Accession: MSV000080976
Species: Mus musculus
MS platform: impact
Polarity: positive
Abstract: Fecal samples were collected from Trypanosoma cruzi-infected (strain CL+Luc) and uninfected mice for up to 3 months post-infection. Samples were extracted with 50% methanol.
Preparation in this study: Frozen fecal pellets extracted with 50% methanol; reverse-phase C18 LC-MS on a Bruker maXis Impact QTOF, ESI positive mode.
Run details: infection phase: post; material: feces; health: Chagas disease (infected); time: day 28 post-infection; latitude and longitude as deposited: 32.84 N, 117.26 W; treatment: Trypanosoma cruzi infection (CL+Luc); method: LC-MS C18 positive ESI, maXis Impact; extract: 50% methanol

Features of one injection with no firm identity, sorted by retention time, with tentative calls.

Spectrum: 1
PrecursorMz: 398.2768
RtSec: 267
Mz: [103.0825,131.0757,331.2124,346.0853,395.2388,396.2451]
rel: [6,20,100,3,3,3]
annotation: [null,null,"C17H31O6+",null,null,null]
Assignment: Ion C18H40NO8+, likely [M+NH4]+ of C18H36O8; structure open. This ion alone may not settle the call.

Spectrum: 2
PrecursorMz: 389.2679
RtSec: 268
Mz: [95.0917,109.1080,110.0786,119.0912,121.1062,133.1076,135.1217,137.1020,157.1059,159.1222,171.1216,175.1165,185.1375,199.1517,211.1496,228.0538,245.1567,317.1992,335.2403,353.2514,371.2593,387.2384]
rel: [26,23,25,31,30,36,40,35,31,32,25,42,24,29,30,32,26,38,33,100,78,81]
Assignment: Tentative composition C24H37O4+. Much of the strong signal is not assigned to this ion.

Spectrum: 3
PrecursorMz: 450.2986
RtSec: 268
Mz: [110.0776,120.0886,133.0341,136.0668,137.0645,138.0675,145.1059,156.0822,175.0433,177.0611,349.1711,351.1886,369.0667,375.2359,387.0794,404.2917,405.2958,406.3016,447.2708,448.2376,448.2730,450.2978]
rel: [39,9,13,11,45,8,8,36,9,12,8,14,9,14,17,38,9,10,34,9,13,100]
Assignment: Tentative composition C24H40N3O5+. A better scan would help confirm this.

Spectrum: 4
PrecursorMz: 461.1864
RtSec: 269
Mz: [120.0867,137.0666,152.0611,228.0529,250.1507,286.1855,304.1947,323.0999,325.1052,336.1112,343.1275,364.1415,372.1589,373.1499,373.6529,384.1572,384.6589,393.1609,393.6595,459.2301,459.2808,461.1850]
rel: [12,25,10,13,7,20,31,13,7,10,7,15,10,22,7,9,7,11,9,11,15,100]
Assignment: No annotation.

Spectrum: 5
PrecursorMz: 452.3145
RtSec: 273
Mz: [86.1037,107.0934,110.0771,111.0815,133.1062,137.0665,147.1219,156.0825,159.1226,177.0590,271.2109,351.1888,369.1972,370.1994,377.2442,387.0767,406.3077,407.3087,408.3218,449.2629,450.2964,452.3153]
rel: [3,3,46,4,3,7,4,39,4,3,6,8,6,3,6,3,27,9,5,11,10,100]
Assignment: The ion is C24H42N3O5+. A better scan would help confirm this.

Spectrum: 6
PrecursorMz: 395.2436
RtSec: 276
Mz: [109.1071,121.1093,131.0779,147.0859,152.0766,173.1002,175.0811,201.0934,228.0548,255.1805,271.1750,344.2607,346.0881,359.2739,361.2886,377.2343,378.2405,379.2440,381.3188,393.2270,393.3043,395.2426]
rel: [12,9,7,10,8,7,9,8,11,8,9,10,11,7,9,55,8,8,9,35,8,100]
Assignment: Tentative composition C20H36NaO6+. A better scan would help confirm this.

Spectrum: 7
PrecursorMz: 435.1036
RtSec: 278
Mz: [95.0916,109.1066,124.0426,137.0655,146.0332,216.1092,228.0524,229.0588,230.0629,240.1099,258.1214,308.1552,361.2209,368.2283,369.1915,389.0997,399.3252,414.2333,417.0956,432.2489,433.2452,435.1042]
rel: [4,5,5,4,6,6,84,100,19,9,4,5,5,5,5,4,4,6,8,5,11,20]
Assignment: Formula candidates: C20H17F2N2O7+, score 0.20.

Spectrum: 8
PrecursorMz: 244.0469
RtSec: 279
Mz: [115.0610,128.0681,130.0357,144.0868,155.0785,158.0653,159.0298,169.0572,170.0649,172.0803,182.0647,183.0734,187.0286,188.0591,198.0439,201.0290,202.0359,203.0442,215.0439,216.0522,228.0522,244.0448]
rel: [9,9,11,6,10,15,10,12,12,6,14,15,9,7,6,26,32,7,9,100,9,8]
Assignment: Neutral losses: CO to 216.0522, C2H2O to 202.0359. Formula candidates: C10H14NO2S2+, score 0.47.

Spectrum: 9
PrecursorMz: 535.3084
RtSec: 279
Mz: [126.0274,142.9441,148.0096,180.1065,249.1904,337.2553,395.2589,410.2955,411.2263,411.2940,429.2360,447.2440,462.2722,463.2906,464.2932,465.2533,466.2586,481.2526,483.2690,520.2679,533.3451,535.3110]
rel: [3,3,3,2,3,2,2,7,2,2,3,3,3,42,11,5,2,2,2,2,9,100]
annotation: [null,null,null,null,"C13H29O2S+",null,null,null,"C22H35O5S+",null,"C22H37O6S+","C22H39O7S+",null,"C22H43N2O6S+",null,"C22H41O8S+",null,null,null,null,null,"precursor"]
Assignment: Ion C25H47N2O8S+, likely [M+H]+ of C25H46N2O8S; structure open. A better scan would help confirm this.
Structure candidates for C25H46N2O8S [M+H]+, most likely first: C[N+](C)(C)CC(CC(=O)[O-])OC(=O)CCCCCCCC=CCCCCCC(=O)NCCS(=O)(=O)O (in silico) (0.16) | none of these (0.84)

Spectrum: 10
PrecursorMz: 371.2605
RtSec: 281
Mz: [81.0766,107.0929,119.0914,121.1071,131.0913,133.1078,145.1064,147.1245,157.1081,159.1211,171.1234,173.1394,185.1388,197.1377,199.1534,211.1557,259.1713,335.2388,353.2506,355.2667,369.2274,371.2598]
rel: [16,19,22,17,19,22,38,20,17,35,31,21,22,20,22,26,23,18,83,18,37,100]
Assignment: The ion is C24H35O3+. Much of the strong signal is not assigned to this ion.

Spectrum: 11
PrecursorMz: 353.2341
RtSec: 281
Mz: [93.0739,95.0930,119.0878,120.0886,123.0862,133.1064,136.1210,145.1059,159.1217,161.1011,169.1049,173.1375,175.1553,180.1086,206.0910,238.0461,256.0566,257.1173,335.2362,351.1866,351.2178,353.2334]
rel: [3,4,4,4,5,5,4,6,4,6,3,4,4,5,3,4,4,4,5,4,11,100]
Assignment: The ion is C20H33O5+. A better scan would help confirm this.

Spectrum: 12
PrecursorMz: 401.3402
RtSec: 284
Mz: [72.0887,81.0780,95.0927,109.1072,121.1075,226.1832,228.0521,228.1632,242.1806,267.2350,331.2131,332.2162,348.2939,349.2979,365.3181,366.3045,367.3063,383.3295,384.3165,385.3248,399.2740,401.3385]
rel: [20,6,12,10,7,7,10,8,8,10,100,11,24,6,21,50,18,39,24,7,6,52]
annotation: [null,null,null,null,null,"C13H24NO2+",null,null,null,"C17H31O2+",null,null,"C22H38NO2+",null,"C22H41N2O2+","C22H40NO3+",null,"C22H43N2O3+","C22H42NO4+",null,null,"precursor"]
Assignment: Ion C22H45N2O4+, likely [M+H]+ of C22H44N2O4; structure open.

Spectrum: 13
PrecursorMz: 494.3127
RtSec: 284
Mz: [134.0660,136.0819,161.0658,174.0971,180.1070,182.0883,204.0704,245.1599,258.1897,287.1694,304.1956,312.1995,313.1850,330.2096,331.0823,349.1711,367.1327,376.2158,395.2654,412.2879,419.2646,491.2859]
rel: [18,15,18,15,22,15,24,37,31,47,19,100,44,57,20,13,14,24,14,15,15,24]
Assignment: Tentative composition C27H44NO7+. The call may need more than this one scan.

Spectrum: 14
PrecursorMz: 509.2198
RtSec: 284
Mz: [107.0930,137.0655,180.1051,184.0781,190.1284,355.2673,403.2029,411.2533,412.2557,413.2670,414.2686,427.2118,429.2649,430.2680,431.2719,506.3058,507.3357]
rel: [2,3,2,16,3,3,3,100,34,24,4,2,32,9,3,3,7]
annotation: [null,null,null,null,null,null,null,"C24H36NaO4+",null,"C24H38NaO4+",null,null,"C24H38NaO5+",null,null,null,null]
Assignment: Ion C24H38NaO8S+, likely [M+Na]+ of C24H38O8S; structure open. A better scan would help confirm this.

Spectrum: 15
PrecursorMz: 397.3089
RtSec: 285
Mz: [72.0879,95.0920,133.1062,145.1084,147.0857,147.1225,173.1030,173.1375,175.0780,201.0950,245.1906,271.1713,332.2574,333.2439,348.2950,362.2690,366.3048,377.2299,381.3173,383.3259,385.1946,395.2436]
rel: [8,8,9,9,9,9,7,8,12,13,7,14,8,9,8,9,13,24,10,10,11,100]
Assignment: Tentative composition C27H41O2+. A better scan would help confirm this. Much of the strong signal is not assigned to this ion.

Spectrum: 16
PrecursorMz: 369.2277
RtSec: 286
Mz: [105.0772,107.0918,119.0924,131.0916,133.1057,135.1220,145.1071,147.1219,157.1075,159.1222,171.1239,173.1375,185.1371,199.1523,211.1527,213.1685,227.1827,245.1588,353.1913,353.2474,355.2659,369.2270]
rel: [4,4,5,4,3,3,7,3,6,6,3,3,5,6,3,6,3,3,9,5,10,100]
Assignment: Tentative composition C18H34NaO6+. This ion alone may not settle the call.

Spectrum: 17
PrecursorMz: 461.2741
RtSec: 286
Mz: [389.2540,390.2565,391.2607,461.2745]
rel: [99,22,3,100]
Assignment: Ion C21H42NaO9+, likely [M+Na]+ of C21H42O9; structure open.
Structure candidates for C21H42O9 [M+Na]+, most likely first: CC(O)COC(C)COC(C)COC(C)COC(C)COC(C)COCCC(=O)O (0.24) | CC(O)COC(C)COC(C)COC(C)COC(C)COC(C)COC(C)C(=O)O (in silico) (0.11) | none of these (0.65)

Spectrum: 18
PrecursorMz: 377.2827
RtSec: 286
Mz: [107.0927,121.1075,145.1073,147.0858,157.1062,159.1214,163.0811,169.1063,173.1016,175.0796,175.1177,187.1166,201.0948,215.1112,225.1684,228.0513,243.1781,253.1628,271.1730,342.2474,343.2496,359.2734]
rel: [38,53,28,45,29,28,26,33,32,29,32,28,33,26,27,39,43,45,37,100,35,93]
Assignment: Tentative composition C22H37N2O3+. A better scan would help confirm this. Much of the strong signal is not assigned to this ion.

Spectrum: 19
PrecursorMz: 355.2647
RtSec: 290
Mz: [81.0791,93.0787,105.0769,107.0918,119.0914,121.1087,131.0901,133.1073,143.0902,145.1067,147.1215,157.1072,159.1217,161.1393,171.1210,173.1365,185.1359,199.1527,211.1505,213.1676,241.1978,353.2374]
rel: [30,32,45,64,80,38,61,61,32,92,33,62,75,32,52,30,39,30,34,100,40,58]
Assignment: Tentative composition C24H35O2+.

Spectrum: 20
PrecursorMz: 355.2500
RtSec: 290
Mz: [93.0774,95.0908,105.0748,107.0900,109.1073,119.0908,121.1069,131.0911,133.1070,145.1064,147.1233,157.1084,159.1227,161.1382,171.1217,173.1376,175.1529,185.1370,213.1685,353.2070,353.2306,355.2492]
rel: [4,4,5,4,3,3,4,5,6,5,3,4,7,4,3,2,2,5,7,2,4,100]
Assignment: The ion is C18H36NaO5+. This ion alone may not settle the call.

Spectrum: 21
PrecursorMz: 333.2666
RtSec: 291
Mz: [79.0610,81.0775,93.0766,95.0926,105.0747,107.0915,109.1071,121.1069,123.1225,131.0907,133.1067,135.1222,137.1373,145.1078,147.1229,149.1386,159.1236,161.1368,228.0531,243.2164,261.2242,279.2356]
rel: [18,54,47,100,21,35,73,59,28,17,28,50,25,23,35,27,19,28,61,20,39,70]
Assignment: Ion C18H37O5+, likely [M+H]+ of C18H36O5; structure open. Much of the strong signal is not assigned to this ion.

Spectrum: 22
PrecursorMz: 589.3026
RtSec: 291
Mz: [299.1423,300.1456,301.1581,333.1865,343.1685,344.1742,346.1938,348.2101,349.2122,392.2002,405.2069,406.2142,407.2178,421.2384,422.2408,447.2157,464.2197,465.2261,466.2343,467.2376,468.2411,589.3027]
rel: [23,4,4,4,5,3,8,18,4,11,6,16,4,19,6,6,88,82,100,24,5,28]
annotation: [null,null,null,"C23H25O2+",null,null,"C22H24N3O+","C22H26N3O+",null,null,null,"C24H28N3O3+",null,null,null,"C28H31O5+","C26H30N3O5+","C28H33O6+","C26H32N3O5+",null,null,"precursor"]
Assignment: Ion C33H41N4O6+, likely [M+H]+ of C33H40N4O6; structure open. Class: Tetrapyrroles and derivatives.
Structure candidates for C33H40N4O6 [M+H]+, most likely first: CC=C1C(=CC2=NC(=Cc3[nH]c(CC4NC(=O)C(CC)=C4C)c(C)c3CCC(=O)O)C(CCC(=O)O)=C2C)NC(=O)C1C (in silico) (0.13) | none of these (0.87)
